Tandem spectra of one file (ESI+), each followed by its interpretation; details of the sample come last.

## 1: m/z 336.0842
Dominant (60-100%) | 336.0841 [C14H19KNO6+ (precursor)]
Major (25-60%) | 70.0654 [C4H8N+]
Minor (5-25%) | 72.0810 [C4H10N+] / 84.0809 [C5H10N+] / 86.0965 [C5H12N+] / 116.0708 [C5H10NO2+] / 120.0811 [C8H10N+] / 133.0611 / 170.0614 / 173.1292 / 177.1024 / 183.1497 / 255.8157 / 318.0733 [C14H17KNO5+ loss of H2O]
Interpretation: Ion C14H19KNO6+, likely [M+K]+ of C14H19NO6; structure open. This ion alone may not settle the call. RT = 33 s

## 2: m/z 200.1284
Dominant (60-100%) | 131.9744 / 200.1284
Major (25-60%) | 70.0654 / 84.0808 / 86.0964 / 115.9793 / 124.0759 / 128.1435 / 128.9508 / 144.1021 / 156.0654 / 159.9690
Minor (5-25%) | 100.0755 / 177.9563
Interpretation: Composition C10H18NO3+; not identified further. Possibly formed in the source. Much of the strong signal is not assigned to this ion. RT = 25 s

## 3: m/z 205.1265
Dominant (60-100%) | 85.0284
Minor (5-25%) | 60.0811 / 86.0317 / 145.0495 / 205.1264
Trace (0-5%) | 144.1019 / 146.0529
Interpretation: Composition C9H18NO4+; not identified further. Likely class: Carboxylic acids and derivatives. What was isolated is the M+1 isotope of that ion. RT = 19 s

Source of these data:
Species: Mus sp.
Instrument: Q Exactive
Material: small intestine lumen contents
Project: Mice GI lumen contents
